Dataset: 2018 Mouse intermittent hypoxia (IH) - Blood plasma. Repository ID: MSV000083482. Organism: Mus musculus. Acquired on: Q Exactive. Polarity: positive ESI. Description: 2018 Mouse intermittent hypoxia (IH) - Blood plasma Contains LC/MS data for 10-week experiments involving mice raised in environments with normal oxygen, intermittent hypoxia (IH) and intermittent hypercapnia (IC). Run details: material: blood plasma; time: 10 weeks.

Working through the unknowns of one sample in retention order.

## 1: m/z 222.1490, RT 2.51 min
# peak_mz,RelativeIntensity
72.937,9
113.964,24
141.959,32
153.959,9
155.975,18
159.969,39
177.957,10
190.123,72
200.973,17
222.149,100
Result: Ion formula probably C13H20NO2+. Another ion of the same compound would help confirm this.

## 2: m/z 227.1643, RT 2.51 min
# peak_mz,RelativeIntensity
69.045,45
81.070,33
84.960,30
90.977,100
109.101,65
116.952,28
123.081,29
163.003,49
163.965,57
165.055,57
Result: Ion C13H23O3+, likely [M+H]+ of C13H22O3; structure open. Some main peaks are unassigned, so the spectrum may be mixed.

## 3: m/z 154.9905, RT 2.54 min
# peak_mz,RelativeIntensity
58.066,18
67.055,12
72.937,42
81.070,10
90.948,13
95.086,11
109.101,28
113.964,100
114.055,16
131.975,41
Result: Likely iron adduct ion: FeC4H7N2O+. Confidence 0.95.

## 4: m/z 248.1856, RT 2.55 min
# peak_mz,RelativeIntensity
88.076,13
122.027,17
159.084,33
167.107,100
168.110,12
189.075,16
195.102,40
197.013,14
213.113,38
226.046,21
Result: Ion C12H26NO4+, likely [M+NH4]+ of C12H22O4; structure open. Some main peaks are unassigned, so the spectrum may be mixed.

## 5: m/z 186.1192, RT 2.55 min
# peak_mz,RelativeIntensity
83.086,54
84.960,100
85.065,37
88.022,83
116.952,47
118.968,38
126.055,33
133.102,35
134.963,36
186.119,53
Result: No confident formula. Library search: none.

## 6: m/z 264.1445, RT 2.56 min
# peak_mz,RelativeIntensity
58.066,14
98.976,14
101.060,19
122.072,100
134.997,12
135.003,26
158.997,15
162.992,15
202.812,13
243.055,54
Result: Small ions: 122.072 C6H8N3+, 101.060 C5H9O2+, 58.066 C3H8N+. No confident formula. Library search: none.

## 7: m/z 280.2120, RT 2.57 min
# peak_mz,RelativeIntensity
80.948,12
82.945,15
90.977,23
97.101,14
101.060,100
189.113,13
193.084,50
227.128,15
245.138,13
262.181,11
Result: Ion formula probably C13H30NO5+.

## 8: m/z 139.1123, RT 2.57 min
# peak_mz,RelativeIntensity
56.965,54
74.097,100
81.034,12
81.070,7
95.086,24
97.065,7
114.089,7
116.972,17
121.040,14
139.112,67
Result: Ion formula probably C9H15O+. Some main peaks are unassigned, so the spectrum may be mixed.

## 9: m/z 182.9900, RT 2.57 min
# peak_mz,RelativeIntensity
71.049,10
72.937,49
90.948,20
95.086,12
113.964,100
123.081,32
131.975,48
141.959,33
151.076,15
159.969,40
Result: Likely inorganic or metal-containing ion. Confidence 0.80.

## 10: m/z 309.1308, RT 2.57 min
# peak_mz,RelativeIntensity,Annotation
60.045,9,C2H6NO+
112.040,9,C5H6NO2+ (loss of C6H15NO6)
121.029,31,C7H5O2+ (loss of C4H16N2O6)
167.034,21,C8H7O4+ (loss of C3H14N2O4)
179.035,7,C9H7O4+ (loss of C2H14N2O4)
196.061,8,C9H10NO4+ (loss of C2H11NO4)
197.045,19,C9H9O5+ (loss of C2H12N2O3)
214.072,8,C9H12NO5+ (loss of C2H9NO3)
274.093,37,C11H16NO7+ (loss of H2O + NH3)
309.131,100,C11H21N2O8+ (precursor)
Result: Ion formula probably C11H21N2O8+. Confidence 0.80.

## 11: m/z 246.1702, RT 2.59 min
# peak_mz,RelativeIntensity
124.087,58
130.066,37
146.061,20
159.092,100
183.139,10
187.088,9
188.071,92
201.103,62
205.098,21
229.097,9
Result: Ion formula probably C12H24NO4+. Some main peaks are unassigned, so the spectrum may be mixed.

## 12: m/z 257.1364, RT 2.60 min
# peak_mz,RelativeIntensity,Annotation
81.070,6,C6H9+ (loss of C5H13NaO5)
113.060,5,C6H9O2+ (loss of C5H13NaO3)
140.069,11,
163.112,3,C11H15O+ (loss of H7NaO4)
165.091,3,C10H13O2+ (loss of CH9NaO3)
187.112,3,
205.123,8,
223.133,13,
241.144,3,
257.136,100,C11H22NaO5+ (precursor)
Result: Ion formula probably C11H22NaO5+. Another ion of the same compound would help confirm this. Confidence 0.87.

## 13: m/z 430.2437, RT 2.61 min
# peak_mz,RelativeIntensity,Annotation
81.070,8,C6H9+
89.060,13,C4H9O2+ (piece *CCC(=O)OC)
102.091,10,C5H12NO+
115.039,12,C5H7O3+ (piece *C(=O)CCC(=O)OC)
123.117,26,C9H15+
133.087,10,C6H13O3+
159.065,28,C7H11O4+ (piece *CCOC(=O)CCC(=O)OC)
216.123,100,C10H18NO4+
217.127,10,
430.244,22,C21H36NO8+ (precursor)
Result: Likely COC(=O)CCC(=O)OCCN1C(C)(C)CC(OC(=O)CCC(=O)OC)CC1(C)C (C21H35NO8, [M+H]+). Likely class: Carboxylic acids and derivatives. Confidence 0.76.
Ranked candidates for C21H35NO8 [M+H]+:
COC(=O)CCC(=O)OCCN1C(C)(C)CC(OC(=O)CCC(=O)OC)CC1(C)C 0.76
other 0.24

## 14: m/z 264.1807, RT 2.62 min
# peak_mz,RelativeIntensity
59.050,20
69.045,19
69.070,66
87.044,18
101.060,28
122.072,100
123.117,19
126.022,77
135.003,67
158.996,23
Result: Small ions: 122.072 C6H8N3+, 101.060 C5H9O2+, 87.044 C4H7O2+, 69.070 C5H9+, 69.045 C3H5N2+, 59.050 C3H7O+. No confident formula. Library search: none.

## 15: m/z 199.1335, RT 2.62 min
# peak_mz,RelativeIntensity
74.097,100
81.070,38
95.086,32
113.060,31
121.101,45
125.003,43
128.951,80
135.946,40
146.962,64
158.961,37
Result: Ion formula probably C11H19O3+. Another ion of the same compound would help confirm this. Some main peaks are unassigned, so the spectrum may be mixed.
